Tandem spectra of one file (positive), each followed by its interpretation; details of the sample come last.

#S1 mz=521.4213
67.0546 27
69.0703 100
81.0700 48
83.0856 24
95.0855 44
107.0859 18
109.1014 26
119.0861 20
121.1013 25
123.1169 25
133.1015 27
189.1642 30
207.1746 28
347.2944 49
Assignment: Ion C32H57O5+, likely [M+H]+ of C32H56O5; structure open. Retention 6.1 min.
Annotated peaks: 347.2944 = C23H39O2+ | 207.1746 = C14H23O+ | 189.1642 = C14H21+ | 133.1015 = C10H13+ | 123.1169 = C9H15+ | 121.1013 = C9H13+ | 119.0861 = C9H11+ | 109.1014 = C8H13+ | 107.0859 = C8H11+ | 95.0855 = C7H11+ | 83.0856 = C6H11+ | 81.0700 = C6H9+ | 69.0703 = C5H9+ | 67.0546 = C5H7+

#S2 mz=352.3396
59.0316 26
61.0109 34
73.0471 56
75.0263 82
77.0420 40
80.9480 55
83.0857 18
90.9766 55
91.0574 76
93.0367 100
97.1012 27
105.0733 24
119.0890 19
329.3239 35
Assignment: Low-mass fragments fit 97.1012 C7H13+, 83.0857 C6H11+. No confident formula. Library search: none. Retention 6.2 min.

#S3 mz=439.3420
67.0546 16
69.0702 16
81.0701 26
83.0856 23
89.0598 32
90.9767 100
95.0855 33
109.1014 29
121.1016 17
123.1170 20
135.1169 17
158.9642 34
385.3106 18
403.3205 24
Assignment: Precursor loses 2 H2O to 403.3205, 3 H2O to 385.3106. Low-mass fragments fit 135.1169 C10H15+, 123.1170 C9H15+, 121.1016 C9H13+, 109.1014 C8H13+, 95.0855 C7H11+, 89.0598 C4H9O2+, 83.0856 C6H11+, 81.0701 C6H9+, 69.0702 C5H9+, 67.0546 C5H7+. No confident formula. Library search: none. Retention 6.2 min.

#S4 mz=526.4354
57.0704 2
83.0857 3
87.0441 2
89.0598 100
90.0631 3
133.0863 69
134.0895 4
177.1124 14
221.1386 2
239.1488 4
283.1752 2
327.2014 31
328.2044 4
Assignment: Low-mass fragments fit 133.0863 C6H13O3+, 89.0598 C4H9O2+. No confident formula. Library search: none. Retention 6.2 min.

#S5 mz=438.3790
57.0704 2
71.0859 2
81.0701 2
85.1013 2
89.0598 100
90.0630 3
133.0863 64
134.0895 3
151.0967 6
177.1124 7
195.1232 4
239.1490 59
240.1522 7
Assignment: Ion C23H52NO6+, likely [M+NH4]+ of C23H48O6; structure open. Class: Organooxygen compounds. Retention 6.2 min.
Annotated peaks: 239.1490 = C10H23O6+ | 151.0967 = C6H15O4+
Structure candidates for C23H48O6 [M+NH4]+, most likely first: 2-[2-[2-[2-(2-tridecoxyethoxy)ethoxy]ethoxy]ethoxy]ethanol, CCCCCCCCCCCCCOCCOCCOCCOCCOCCO: 0.20 | CCCCCCCCCCCC(C)OCCOCCOCCOCCOCCO (in silico): 0.11 | something else: 0.69

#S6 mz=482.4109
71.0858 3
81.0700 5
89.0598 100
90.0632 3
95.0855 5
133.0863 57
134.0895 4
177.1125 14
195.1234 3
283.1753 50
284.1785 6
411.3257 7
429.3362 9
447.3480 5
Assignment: Low-mass fragments fit 133.0863 C6H13O3+, 89.0598 C4H9O2+, 81.0700 C6H9+. No confident formula. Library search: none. Retention 6.2 min.

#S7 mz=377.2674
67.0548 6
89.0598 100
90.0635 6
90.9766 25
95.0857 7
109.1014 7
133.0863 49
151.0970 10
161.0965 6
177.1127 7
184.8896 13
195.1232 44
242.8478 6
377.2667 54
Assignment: Ion formula probably C21H38NaO4+. This ion alone may not settle the call. Retention 6.2 min.
Annotated peaks: 377.2667 = C21H38NaO4+ (precursor) | 161.0965 = C11H13O+ | 151.0970 = C6H15O4+ | 109.1014 = C8H13+ | 95.0857 = C7H11+ | 67.0548 = C5H7+

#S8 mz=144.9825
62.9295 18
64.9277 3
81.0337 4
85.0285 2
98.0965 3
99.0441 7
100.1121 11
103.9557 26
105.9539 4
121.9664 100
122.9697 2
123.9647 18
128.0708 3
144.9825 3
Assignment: Reads as inorganic or metal-containing ion. Retention 6.2 min.

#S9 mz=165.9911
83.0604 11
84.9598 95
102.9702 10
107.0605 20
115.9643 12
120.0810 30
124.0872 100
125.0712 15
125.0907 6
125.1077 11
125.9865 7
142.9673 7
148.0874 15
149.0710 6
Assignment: No confident formula. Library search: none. Retention 6.2 min.

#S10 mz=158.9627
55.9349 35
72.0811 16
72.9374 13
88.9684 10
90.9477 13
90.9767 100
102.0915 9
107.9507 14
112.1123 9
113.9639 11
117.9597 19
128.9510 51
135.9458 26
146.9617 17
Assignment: Reads as inorganic or metal-containing ion. Retention 6.2 min.

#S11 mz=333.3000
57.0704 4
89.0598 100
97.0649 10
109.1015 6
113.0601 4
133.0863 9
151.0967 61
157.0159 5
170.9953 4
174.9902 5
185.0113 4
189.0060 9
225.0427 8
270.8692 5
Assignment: [M+H]+ of C19H40O4; a weak lead is 2-[2-(2-tridecoxyethoxy)ethoxy]ethanol, CCCCCCCCCCCCCOCCOCCOCCO or something close to it. Retention 6.3 min.
Annotated peaks: 151.0967 = C6H15O4+ | 113.0601 = C6H9O2+ | 109.1015 = C8H13+ | 97.0649 = C6H9O+ | 57.0704 = C4H9+
Structure candidates for C19H40O4 [M+H]+, most likely first: 2-[2-(2-tridecoxyethoxy)ethoxy]ethanol, CCCCCCCCCCCCCOCCOCCOCCO: 0.62 | something else: 0.38

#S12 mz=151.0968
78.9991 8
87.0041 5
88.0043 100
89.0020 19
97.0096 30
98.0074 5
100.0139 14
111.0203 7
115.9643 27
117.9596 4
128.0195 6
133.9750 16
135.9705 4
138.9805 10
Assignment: Ion formula probably C6H15O4+. May be an in-source fragment. Some main peaks are unassigned, so the spectrum may be mixed. Retention 6.3 min.

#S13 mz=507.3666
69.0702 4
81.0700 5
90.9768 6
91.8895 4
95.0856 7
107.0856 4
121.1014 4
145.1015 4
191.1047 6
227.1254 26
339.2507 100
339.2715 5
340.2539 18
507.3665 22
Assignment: Low-mass fragments fit 95.0856 C7H11+, 81.0700 C6H9+. No confident formula. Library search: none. Retention 6.3 min.

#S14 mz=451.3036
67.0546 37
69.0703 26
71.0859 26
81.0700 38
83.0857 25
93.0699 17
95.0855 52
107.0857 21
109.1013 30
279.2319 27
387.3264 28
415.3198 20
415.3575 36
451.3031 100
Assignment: Ion formula probably C24H44NaO6+. This scan alone may not settle the call. Retention 6.3 min.
Annotated peaks: 451.3031 = C24H44NaO6+ (precursor) | 279.2319 = C18H31O2+ | 109.1013 = C8H13+ | 107.0857 = C8H11+ | 95.0855 = C7H11+ | 93.0699 = C7H9+ | 83.0857 = C6H11+ | 81.0700 = C6H9+ | 71.0859 = C5H11+ | 69.0703 = C5H9+ | 67.0546 = C5H7+

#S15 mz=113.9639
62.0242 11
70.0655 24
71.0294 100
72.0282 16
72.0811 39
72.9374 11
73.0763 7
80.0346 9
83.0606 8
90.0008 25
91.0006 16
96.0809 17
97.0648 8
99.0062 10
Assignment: No confident formula. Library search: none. Retention 6.3 min.

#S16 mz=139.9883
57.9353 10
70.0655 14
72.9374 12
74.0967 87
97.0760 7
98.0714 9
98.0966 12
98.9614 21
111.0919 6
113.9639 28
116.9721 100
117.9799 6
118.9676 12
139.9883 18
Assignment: Reads as inorganic or metal-containing ion. This scan alone may not settle the call. Retention 6.3 min.

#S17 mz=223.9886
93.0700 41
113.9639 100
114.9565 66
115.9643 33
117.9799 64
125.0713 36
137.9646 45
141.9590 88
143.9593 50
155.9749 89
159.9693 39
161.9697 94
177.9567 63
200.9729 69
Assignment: Reads as inorganic or metal-containing ion. Retention 6.3 min.

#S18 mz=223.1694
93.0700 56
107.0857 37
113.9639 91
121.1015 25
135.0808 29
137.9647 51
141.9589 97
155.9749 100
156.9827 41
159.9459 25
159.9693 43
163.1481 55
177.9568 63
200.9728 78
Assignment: Ion formula probably C14H23O2+. Some main peaks are unassigned, so the spectrum may be mixed. Retention 6.3 min.

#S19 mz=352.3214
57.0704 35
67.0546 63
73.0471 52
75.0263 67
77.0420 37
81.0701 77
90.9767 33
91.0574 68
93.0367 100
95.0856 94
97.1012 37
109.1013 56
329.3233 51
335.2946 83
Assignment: Ion C22H42NO2+, likely [M+NH4]+ of C22H38O2; structure open. Retention 6.3 min.
Annotated peaks: 335.2946 = C22H39O2+ (NH3 lost) | 109.1013 = C8H13+ | 97.1012 = C7H13+ | 95.0856 = C7H11+ | 81.0701 = C6H9+ | 67.0546 = C5H7+ | 57.0704 = C4H9+

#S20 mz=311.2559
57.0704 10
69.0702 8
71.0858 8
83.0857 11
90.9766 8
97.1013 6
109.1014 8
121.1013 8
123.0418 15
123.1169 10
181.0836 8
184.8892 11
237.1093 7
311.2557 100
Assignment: Ion C17H36NaO3+, likely [M+Na]+ of C17H36O3; structure open. This ion alone may not settle the call. Retention 6.4 min.
Annotated peaks: 311.2557 = C17H36NaO3+ (precursor) | 123.1169 = C9H15+ | 121.1013 = C9H13+ | 109.1014 = C8H13+ | 97.1013 = C7H13+ | 83.0857 = C6H11+ | 71.0858 = C5H11+ | 69.0702 = C5H9+ | 57.0704 = C4H9+

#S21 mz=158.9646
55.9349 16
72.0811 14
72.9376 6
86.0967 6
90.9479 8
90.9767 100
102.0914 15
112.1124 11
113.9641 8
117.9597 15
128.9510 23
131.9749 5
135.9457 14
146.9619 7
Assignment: Reads as inorganic or metal-containing ion. Retention 6.4 min.

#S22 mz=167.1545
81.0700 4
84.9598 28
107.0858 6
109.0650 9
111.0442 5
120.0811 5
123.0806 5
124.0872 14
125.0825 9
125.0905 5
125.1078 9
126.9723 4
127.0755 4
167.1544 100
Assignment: Ion formula probably C10H19N2+. The call may need more than this one scan. Retention 6.4 min.

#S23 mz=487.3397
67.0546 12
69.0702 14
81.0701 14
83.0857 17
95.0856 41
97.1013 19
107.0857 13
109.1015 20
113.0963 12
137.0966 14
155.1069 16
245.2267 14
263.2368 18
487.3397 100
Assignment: Ion formula probably C28H48NaO5+. Retention 6.5 min.
Annotated peaks: 487.3397 = C28H48NaO5+ (precursor) | 263.2368 = C18H31O+ | 245.2267 = C18H29+ | 155.1069 = C9H15O2+ | 137.0966 = C9H13O+ | 113.0963 = C7H13O+ | 109.1015 = C8H13+ | 107.0857 = C8H11+ | 97.1013 = C7H13+ | 95.0856 = C7H11+ | 83.0857 = C6H11+ | 81.0701 = C6H9+ | 69.0702 = C5H9+ | 67.0546 = C5H7+

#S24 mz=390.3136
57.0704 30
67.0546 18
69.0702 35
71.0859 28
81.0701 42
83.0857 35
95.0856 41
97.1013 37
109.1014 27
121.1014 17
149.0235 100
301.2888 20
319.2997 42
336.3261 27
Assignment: Low-mass fragments fit 121.1014 C9H13+, 109.1014 C8H13+, 97.1013 C7H13+, 95.0856 C7H11+, 83.0857 C6H11+, 81.0701 C6H9+, 71.0859 C5H11+, 69.0702 C5H9+, 67.0546 C5H7+, 57.0704 C4H9+. No confident formula. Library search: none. Retention 6.5 min.

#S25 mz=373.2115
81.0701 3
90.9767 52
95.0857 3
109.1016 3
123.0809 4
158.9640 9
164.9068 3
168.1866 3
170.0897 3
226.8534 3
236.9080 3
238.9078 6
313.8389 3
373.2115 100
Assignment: Low-mass fragments fit 123.0809 C8H11O+, 109.1016 C8H13+, 95.0857 C7H11+, 81.0701 C6H9+. No confident formula. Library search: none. Retention 6.5 min.

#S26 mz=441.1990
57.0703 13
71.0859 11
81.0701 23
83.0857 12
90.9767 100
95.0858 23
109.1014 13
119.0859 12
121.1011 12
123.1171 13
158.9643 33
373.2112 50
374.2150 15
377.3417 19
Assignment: Low-mass fragments fit 123.1171 C9H15+, 121.1011 C9H13+, 119.0859 C9H11+, 109.1014 C8H13+, 95.0858 C7H11+, 83.0857 C6H11+, 81.0701 C6H9+, 71.0859 C5H11+, 57.0703 C4H9+. No confident formula. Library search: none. Retention 6.5 min.

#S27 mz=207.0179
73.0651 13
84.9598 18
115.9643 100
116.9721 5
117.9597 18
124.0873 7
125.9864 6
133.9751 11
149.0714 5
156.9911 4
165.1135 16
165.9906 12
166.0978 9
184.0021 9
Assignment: Reads as inorganic or metal-containing ion. This scan alone may not settle the call. Retention 6.5 min.

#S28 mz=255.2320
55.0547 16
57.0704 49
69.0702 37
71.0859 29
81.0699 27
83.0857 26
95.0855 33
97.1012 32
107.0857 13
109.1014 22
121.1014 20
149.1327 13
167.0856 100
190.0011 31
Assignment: The ion is C16H31O2+. Retention 6.5 min.
Annotated peaks: 121.1014 = C9H13+ | 109.1014 = C8H13+ | 107.0857 = C8H11+ | 97.1012 = C7H13+ | 95.0855 = C7H11+ | 83.0857 = C6H11+ | 81.0699 = C6H9+ | 71.0859 = C5H11+ | 69.0702 = C5H9+ | 57.0704 = C4H9+ | 55.0547 = C4H7+

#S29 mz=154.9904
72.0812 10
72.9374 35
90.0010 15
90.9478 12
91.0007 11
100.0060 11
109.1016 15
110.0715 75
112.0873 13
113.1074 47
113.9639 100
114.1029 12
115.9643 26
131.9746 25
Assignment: Likely iron adduct ion: FeC4H7N2O+. Retention 6.5 min.

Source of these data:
Organism: Homo sapiens
Instrument: Q Exactive
Study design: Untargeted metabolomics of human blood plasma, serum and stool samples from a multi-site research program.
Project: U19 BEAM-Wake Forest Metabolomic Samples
Tags: Serum, Plasma, Fecal
